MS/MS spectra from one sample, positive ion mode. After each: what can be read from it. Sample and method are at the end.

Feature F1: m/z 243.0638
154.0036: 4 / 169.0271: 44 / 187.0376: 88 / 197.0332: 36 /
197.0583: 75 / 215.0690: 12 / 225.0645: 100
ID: Neutral losses: CO to 215.0690, CH2O2 to 197.0583. Observed at 3944 s.

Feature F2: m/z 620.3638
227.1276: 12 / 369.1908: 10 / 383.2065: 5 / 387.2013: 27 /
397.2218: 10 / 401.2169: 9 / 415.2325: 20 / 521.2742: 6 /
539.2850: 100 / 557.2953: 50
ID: Ranked ion formulas (unconfirmed): C30H54NO12+ 0.19. Observed at 3723 s.

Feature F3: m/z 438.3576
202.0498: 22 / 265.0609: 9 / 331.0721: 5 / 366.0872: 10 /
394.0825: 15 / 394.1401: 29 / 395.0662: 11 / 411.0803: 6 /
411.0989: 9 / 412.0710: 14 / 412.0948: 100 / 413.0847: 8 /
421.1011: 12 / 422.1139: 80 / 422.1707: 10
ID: Tentative composition C26H48NO4+. Much of the strong signal is not assigned to this ion. Observed at 3881 s.

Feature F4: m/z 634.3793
227.1289: 9 C12H19O4+ / 383.2085: 22 C20H31O7+ / 397.2241: 13 C21H33O7+ / 401.2191: 36 C20H33O8+ /
415.2348: 20 C21H35O8+ / 535.2928: 8 C29H43O9+ (loss of C2H13NO3) / 553.3034: 100 C29H45O10+ (loss of C2H11NO2) / 571.3141: 50 C29H47O11+ (loss of C2H9NO)
ID: Tentative composition C31H56NO12+. Estimated probability 0.62. Observed at 3778 s.

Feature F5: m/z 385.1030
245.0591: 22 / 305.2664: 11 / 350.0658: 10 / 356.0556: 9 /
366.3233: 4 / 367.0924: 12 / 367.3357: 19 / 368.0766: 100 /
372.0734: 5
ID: Neutral losses: NH3 to 368.0766, H2O to 367.0924. Ranked ion formulas (unconfirmed): C19H17N2O7+ 0.71; C14H22N2NaO7S+ 0.10. If C19H17N2O7+: fragment formulas: 368.0766 C19H14NO7+, 367.0924 C19H15N2O6+, 350.0658 C19H12NO6+, 245.0591 C17H9O2+. Observed at 3926 s.

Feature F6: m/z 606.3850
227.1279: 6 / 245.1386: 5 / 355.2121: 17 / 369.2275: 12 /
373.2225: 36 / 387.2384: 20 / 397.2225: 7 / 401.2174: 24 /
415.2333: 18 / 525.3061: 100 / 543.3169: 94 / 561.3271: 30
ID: Neutral losses: C2H7N to 561.3271. Observed at 3742 s.

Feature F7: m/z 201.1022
108.0444: 100 C6H6NO+ (*Oc1ccc(N)cc1) / 128.1434: 7 / 165.0326: 4 / 174.0334: 26 /
184.0757: 10 C12H10NO+ (loss of NH3) / 192.0438: 7
ID: [M+H]+ of C12H12N2O, probably 4,4`-Oxydianiline, Nc1ccc(Oc2ccc(N)cc2)cc1. A better scan would help confirm this. Estimated probability 0.86. Observed at 3918 s.
Structure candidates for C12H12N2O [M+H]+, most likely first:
4,4`-Oxydianiline, Nc1ccc(Oc2ccc(N)cc2)cc1 (0.86)
other (0.14)

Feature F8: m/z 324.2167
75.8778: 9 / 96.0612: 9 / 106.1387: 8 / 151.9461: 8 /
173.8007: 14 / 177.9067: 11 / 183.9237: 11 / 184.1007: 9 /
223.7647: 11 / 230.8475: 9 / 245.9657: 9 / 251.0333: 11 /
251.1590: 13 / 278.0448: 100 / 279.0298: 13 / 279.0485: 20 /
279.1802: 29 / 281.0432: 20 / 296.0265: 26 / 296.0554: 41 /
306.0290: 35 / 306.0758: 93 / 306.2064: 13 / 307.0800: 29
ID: Tentative composition C18H30NO4+. Observed at 4047 s.

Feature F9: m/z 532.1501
439.0927: 82 C25H15N2O6+ (loss of C6H7N) / 440.0959: 62 / 487.0922: 5 C29H15N2O6+ (loss of C2H7N) / 514.1399: 100 C31H20N3O5+ (loss of H2O) /
514.3738: 10 / 515.1432: 55 / 532.1466: 7 precursor
ID: Tentative composition C31H22N3O6+. A better scan would help confirm this. Estimated probability 0.64. Observed at 3834 s.
Structure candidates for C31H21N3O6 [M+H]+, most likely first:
O=C(O)c1ccccc1C(=O)c1ccc(O)c(N=Nc2c(O)c(C(=O)Nc3ccccc3)cc3ccccc23)c1 (0.15)
other (0.85)

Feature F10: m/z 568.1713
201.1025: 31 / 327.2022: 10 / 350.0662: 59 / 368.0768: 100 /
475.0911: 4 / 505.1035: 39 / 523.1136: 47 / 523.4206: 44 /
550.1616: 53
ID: Neutral losses: H2O to 550.1616, C2H7N to 523.1136. Ranked ion formulas (unconfirmed): C31H26N3O8+ 0.28. Observed at 3744 s.

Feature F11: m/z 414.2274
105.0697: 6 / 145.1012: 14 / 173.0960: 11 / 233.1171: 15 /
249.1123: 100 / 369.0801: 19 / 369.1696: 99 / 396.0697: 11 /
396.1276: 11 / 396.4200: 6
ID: Neutral losses: C2H7N to 369.1696. Ranked ion formulas (unconfirmed): C24H32NO5+ 0.44. Observed at 4093 s.

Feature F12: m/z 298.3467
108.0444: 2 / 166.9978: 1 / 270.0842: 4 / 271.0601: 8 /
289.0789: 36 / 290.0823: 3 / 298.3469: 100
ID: Tentative composition C20H44N+. Observed at 3764 s.

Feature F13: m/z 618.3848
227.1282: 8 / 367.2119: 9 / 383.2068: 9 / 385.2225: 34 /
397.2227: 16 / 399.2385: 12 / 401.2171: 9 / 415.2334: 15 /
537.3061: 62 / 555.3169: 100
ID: Ranked ion formulas (unconfirmed): C31H56NO11+ 0.22. Observed at 3899 s.

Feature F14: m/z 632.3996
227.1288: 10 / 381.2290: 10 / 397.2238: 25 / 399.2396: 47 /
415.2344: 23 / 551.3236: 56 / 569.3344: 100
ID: Ranked ion formulas (unconfirmed): C32H58NO11+ 0.26. Observed at 3966 s.

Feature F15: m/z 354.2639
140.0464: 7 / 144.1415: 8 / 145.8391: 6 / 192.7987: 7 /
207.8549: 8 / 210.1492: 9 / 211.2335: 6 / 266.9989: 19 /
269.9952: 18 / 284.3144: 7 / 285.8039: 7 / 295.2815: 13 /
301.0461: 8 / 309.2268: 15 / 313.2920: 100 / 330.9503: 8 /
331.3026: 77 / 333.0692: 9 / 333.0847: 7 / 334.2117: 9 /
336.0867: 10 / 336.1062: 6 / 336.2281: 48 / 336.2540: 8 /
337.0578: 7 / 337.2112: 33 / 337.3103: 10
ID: Tentative composition C20H36NO4+. Much of the strong signal is not assigned to this ion. Observed at 3776 s.

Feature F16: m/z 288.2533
88.0757: 13 C4H10NO+ / 106.0862: 80 C4H12NO2+ (loss of C12H22O) / 227.2005: 100 C14H27O2+ (loss of C2H7NO) / 270.2428: 16 C16H32NO2+ (loss of H2O)
ID: Likely Lauryl diethanolamide, CCCCCCCCCCCC(=O)N(CCO)CCO or a close isomer (C16H33NO3, [M+H]+). Estimated probability 0.83. Observed at 3815 s.
Structure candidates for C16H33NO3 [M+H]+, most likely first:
Lauryl diethanolamide, CCCCCCCCCCCC(=O)N(CCO)CCO (0.43)
other (0.57)

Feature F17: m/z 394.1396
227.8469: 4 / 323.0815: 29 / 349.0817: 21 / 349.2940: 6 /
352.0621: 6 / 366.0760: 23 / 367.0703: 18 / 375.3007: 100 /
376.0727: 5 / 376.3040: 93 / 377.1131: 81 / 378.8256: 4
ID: Neutral losses: NH3 to 377.1131, C2H7N to 349.0817. Observed at 3859 s.

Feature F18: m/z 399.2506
199.0731: 26 C6H16O5P+ / 213.0547: 38 / 299.1619: 100 C12H28O6P+ (loss of C6H12O)
ID: Ion C18H40O7P+, likely [M+H]+ of C18H39O7P; structure open. Estimated probability 0.89. Observed at 3901 s.
Structure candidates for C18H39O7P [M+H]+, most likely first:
Tri(butoxyethyl)phosphate, CCCCOCCOP(=O)(OCCOCCCC)OCCOCCCC (0.56)
tris[1-(2-methylpropoxy)ethyl] phosphate, CC(C)COC(C)OP(=O)(OC(C)OCC(C)C)OC(C)OCC(C)C (0.07)
other (0.37)

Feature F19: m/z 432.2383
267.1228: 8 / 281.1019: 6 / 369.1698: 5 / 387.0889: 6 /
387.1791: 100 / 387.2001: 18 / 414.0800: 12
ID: Neutral losses: C2H7N to 387.1791. Ranked ion formulas (unconfirmed): C24H34NO6+ 0.23. Observed at 3666 s.

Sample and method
Source given for the study: environmental samples
MS platform: LTQ Orbitrap Velos Pro
Study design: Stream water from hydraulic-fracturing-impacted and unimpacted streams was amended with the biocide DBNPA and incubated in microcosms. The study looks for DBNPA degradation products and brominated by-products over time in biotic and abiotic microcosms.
Setting: East Elk stream
Material: stream water
Time: day 14
Health: hydraulic fracturing unimpacted
Treatment: DBNPA biocide
Microcosm type: biotic
Dataset: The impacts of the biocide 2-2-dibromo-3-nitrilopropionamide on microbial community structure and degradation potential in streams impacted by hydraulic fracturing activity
Keywords: DBNPA, small molecule, bromine, stream water, fracking, metabolite
MassIVE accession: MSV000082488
